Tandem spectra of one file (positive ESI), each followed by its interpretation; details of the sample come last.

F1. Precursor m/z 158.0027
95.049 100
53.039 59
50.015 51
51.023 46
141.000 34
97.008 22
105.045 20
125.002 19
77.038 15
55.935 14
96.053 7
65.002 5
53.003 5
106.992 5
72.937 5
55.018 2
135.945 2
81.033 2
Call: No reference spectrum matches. No formula scored well. Observed at 3.4 min.

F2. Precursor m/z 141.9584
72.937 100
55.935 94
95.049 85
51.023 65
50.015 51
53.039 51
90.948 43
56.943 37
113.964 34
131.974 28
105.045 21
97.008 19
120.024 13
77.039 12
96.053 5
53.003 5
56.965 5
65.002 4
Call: Probably not a sample metabolite as such: iron adduct ion, FeC3H4NO2+. (p = 0.97). Observed at 3.5 min.

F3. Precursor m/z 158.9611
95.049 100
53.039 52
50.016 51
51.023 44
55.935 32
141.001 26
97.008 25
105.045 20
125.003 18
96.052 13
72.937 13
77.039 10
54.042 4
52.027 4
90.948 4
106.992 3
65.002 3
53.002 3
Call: Probably not a sample metabolite as such: iron adduct ion, FeC3H5NO3+. A better scan would help confirm this. (p = 0.95). Observed at 3.4 min.

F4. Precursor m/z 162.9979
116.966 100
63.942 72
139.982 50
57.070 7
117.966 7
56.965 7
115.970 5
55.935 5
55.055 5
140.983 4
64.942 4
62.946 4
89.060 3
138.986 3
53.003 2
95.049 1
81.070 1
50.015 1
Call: Reads as inorganic or metal-containing ion. (p = 0.80). Observed at 3.5 min.

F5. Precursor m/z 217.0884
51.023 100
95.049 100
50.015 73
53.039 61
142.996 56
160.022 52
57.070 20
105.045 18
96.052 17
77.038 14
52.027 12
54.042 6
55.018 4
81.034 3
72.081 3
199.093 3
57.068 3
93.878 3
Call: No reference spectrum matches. Tentative formulas, best first: C10H17O3S+ 0.20. By mass alone: 95.049 C6H7O+, 57.070 C4H9+, 53.039 C4H5+, 51.023 C4H3+. Observed at 3.4 min.

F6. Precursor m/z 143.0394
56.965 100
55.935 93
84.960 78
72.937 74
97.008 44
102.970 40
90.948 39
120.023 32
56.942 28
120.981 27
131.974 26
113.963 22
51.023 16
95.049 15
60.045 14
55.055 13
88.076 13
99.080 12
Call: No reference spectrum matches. No formula scored well. By mass alone: 95.049 C6H7O+, 51.023 C4H3+. Observed at 3.5 min.

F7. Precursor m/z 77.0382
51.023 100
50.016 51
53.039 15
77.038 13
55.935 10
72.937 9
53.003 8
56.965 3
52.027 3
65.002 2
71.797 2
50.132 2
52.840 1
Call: Tentative composition C6H5+. (p = 0.67). Observed at 3.4 min.
Annotated peaks: 50.016 C4H2+• | 51.023 C4H3+ | 77.038 C6H5+ (precursor)

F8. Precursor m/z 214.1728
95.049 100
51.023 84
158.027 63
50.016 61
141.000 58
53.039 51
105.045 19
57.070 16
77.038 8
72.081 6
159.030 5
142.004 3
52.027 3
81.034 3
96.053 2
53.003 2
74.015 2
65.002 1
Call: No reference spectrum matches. No formula scored well. Observed at 3.5 min.

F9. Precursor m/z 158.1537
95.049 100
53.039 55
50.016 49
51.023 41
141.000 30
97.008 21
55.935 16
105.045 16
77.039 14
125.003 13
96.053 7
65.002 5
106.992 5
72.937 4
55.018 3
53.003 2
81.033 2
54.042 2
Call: Tentative composition C9H20NO+. This spectrum alone may not be enough to confirm it. Much of the strong signal is not assigned to this ion. Observed at 3.4 min.

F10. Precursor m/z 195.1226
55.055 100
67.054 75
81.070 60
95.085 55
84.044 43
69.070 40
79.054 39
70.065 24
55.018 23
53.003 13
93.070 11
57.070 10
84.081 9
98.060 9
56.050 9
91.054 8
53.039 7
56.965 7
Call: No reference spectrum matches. No formula scored well. By mass alone: 98.060 C5H8NO+, 84.081 C5H10N+, 84.044 C4H6NO+, 70.065 C4H8N+, 57.070 C4H9+, 56.050 C3H6N+. Observed at 3.4 min.

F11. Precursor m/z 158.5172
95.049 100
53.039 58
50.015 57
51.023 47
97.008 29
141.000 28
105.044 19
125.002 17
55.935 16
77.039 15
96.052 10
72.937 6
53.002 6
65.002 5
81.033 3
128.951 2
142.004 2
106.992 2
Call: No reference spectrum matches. No formula scored well. Observed at 3.6 min.

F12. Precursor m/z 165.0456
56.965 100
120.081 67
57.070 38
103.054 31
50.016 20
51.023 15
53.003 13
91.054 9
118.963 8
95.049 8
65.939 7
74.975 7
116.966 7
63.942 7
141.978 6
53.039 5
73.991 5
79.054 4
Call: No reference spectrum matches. No formula scored well. By mass alone: 103.054 C8H7+, 91.054 C7H7+, 53.039 C4H5+, 51.023 C4H3+. Observed at 3.5 min.

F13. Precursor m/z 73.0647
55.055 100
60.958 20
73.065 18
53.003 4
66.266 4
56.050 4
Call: Ion C4H9O+, likely [M+H]+ of C4H8O; structure open. (p = 0.95). Observed at 3.5 min.
Annotated peaks: 55.055 C4H7+ | 73.065 C4H9O+ (precursor)
Chance of each structure for C4H8O [M+H]+: 0.34 Tetrahydrofuran, C1CCOC1 | 0.08 Butanone, CCC(C)=O | 0.06 2-methylpropanal, CC(C)C=O | 0.03 Cyclobutanol, OC1CCC1 | 0.49 none of these

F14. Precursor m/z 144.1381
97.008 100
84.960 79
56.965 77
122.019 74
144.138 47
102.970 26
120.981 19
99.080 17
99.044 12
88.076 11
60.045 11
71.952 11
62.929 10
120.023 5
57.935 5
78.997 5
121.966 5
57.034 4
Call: Tentative composition C8H18NO+. This spectrum alone may not be enough to confirm it. Much of the strong signal is not assigned to this ion. Observed at 3.4 min.

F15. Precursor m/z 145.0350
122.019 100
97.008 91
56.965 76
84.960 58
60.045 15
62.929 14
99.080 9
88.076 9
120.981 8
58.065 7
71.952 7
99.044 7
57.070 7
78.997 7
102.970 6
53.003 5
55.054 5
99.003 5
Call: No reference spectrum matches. No formula scored well. Observed at 3.4 min.

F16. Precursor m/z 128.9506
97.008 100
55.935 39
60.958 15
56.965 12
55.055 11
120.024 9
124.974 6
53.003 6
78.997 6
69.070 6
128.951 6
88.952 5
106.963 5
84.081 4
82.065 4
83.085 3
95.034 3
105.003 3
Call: Probably not a sample metabolite as such: iron adduct ion, FeC2H3NO2+. (p = 0.97). Observed at 3.5 min.

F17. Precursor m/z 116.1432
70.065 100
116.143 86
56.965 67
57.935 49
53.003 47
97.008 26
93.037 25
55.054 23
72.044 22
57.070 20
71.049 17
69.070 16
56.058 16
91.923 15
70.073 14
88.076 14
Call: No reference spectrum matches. No formula scored well. Mass differences fit C3H9N to 57.070. By mass alone: 57.070 C4H9+. Observed at 3.4 min.

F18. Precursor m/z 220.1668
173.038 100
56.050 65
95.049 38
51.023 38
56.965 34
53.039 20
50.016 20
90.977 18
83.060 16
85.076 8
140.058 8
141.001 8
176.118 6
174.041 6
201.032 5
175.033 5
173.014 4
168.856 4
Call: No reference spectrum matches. No formula scored well. By mass alone: 85.076 C4H9N2+, 56.050 C3H6N+, 53.039 C4H5+. Observed at 3.6 min.

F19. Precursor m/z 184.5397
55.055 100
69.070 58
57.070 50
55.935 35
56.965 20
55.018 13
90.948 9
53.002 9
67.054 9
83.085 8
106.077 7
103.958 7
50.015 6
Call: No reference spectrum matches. No formula scored well. Observed at 3.6 min.

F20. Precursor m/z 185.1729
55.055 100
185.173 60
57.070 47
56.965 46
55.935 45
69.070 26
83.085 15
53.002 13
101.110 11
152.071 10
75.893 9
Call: Tentative composition C11H22NO+. The selected precursor is its M+1 isotope peak. (p = 0.86). Observed at 3.5 min.

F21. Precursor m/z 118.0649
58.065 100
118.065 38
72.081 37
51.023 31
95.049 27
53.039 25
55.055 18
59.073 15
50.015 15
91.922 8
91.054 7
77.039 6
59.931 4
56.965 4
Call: The ion is C8H8N+. Observed at 3.4 min.

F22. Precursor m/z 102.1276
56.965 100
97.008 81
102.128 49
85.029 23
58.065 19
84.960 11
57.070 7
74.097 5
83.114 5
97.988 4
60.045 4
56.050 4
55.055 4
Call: Ion C6H16N+, likely [M+H]+ of C6H15N; structure open. Much of the strong signal is not assigned to this ion. Observed at 3.5 min.

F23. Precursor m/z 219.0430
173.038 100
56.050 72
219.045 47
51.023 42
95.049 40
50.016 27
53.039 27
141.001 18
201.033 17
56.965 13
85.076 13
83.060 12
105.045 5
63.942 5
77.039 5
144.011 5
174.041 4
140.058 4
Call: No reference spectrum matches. Tentative formulas, best first: C7H11N2O4S+ 0.89. Top candidate: [M+H]+ of C7H10N2O4S. If C7H11N2O4S+: fragments: 201.033 C7H9N2O3S+, 173.038 C6H9N2O2S+, 144.011 C5H6NO2S+, 141.001 C6H5O2S+, 105.045 C6H5N2+, 95.049 C6H7O+, 85.076 C4H9N2+, 83.060 C4H7N2+, 77.039 C6H5+, 56.050 C3H6N+, 53.039 C4H5+, 51.023 C4H3+. Mass differences fit H2O to 201.033, CH2O2 to 173.038. Observed at 3.6 min.

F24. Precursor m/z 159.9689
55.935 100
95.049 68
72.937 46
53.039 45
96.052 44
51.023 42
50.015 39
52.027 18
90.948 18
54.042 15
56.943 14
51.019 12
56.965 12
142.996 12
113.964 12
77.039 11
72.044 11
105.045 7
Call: Probably not a sample metabolite as such: iron adduct ion, FeC3H6NO3+. (p = 0.97). Observed at 3.6 min.

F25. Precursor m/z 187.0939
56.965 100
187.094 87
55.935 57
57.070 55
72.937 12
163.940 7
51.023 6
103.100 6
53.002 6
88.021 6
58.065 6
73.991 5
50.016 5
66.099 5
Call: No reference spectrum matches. No formula scored well. By mass alone: 58.065 C3H8N+, 57.070 C4H9+. Observed at 3.5 min.

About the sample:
Organism: Homo sapiens
Instrument: Q Exactive
Sample: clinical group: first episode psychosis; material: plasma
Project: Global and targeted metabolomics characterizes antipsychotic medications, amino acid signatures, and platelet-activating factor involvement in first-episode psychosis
